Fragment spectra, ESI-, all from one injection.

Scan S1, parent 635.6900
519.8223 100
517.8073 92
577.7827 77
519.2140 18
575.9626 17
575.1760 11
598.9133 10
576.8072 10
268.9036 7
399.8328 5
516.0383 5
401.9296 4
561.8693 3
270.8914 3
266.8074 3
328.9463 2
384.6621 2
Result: Reads as inorganic or metal-containing ion. Estimated probability 0.65. Observed at 11.6 min. Energy setting: 35.

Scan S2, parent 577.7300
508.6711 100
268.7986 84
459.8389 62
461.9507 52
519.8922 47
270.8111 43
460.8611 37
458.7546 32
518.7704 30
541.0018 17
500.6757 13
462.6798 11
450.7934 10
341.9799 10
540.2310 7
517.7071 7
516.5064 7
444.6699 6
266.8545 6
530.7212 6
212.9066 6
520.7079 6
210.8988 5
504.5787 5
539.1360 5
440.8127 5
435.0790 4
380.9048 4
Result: Reads as inorganic or metal-containing ion. Estimated probability 0.65. Observed at 11.6 min. Energy setting: 35.

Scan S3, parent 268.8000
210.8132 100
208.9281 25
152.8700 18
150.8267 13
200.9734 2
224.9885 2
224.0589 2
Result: Reads as inorganic or metal-containing ion. Estimated probability 0.65. Observed at 14.4 min. Energy setting: 35.

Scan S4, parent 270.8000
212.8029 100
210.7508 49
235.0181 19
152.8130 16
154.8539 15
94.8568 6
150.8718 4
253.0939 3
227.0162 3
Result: Reads as inorganic or metal-containing ion. Estimated probability 0.65. Observed at 14.8 min. Energy setting: 35.

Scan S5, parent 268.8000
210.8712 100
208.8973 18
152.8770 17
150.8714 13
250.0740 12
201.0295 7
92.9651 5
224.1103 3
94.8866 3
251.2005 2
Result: Reads as inorganic or metal-containing ion. Estimated probability 0.65. Observed at 15.2 min. Energy setting: 35.

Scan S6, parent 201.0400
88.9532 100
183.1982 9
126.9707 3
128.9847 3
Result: Reads as inorganic or metal-containing ion. Estimated probability 0.65. Observed at 15.5 min. Energy setting: 35.

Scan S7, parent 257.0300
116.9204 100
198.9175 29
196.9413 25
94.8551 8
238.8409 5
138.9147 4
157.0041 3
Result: Reads as inorganic or metal-containing ion. Estimated probability 0.65. Observed at 15.9 min. Energy setting: 35.

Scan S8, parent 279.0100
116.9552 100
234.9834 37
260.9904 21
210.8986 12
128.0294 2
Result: Reads as inorganic or metal-containing ion. Estimated probability 0.65. Observed at 16.0 min. Energy setting: 35.

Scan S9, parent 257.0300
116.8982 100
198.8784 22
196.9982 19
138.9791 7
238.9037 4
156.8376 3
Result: Reads as inorganic or metal-containing ion. Estimated probability 0.65. Observed at 16.7 min. Energy setting: 35.

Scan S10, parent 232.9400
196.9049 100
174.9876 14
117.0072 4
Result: Reads as inorganic or metal-containing ion. Estimated probability 0.65. Observed at 16.8 min. Energy setting: 35.

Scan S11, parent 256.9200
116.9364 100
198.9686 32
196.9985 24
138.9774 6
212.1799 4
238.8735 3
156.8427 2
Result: Reads as inorganic or metal-containing ion. Estimated probability 0.65. Observed at 17.1 min. Energy setting: 35.

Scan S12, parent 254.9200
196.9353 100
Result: Reads as inorganic or metal-containing ion. Estimated probability 0.65. Observed at 17.4 min. Energy setting: 35.

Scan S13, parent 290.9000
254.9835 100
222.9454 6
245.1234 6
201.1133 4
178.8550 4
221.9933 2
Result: Reads as inorganic or metal-containing ion. Estimated probability 0.65. Observed at 17.8 min. Energy setting: 35.

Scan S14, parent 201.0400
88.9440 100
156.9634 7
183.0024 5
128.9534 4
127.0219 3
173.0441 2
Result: Reads as inorganic or metal-containing ion. Estimated probability 0.65. Observed at 18.0 min. Energy setting: 35.

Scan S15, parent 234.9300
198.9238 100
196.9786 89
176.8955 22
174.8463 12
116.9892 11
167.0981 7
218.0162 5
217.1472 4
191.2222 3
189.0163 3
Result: Reads as inorganic or metal-containing ion. Estimated probability 0.65. Observed at 18.2 min. Energy setting: 35.

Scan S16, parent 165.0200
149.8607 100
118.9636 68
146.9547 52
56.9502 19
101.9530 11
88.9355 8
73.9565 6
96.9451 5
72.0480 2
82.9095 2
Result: Reads as inorganic or metal-containing ion. Estimated probability 0.65. Observed at 18.5 min. Energy setting: 35.

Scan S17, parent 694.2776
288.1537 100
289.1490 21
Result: Best ion formula, uncertain: C27H44N5O16-. A better scan would help confirm this. Estimated probability 0.70. Observed at 23.3 min. Energy setting: 35.
Structure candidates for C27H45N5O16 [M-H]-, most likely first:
- glucosaminylmuramyl dipeptide, CC(=O)NC(C=O)C(OC(C)C(=O)NC(C)C(=O)NC(CCC(=O)O)C(N)=O)C(OC1OC(CO)C(O)C(O)C1NC(C)=O)C(O)CO (22%)
- (NAG)(NAM)-Aq, CC(=O)NC1C(OC2C(CO)OC(O)C(NC(C)=O)C2OC(C)C(=O)NC(C)C(=O)NC(CCC(=O)O)C(N)=O)OC(CO)C(O)C1O (11%)
- CC(=O)NC(C=O)C(OC(C)C(=O)NC(C)C(=O)NC(CCC(N)=O)C(=O)O)C(OC1OC(CO)C(O)C(O)C1NC(C)=O)C(O)CO (6%)
- none of these (61%)
Peaks:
- 289.1490 C11H21N4O5-

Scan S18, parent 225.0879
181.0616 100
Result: Best ion formula, uncertain: C10H13N2O4-. Estimated probability 0.68. Observed at 24.9 min. Energy setting: 35.
Peaks:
- 181.0616 C8H9N2O3- loss of C2H4O

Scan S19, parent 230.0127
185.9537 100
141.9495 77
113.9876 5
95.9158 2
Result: Reads as inorganic or metal-containing ion. Estimated probability 0.65. Observed at 27.0 min. Energy setting: 35.

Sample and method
Listed for the study as a whole: food metagenome, blank sample
Acquired on: LTQ-FT (Thermo Fisher Scientific)
Sample: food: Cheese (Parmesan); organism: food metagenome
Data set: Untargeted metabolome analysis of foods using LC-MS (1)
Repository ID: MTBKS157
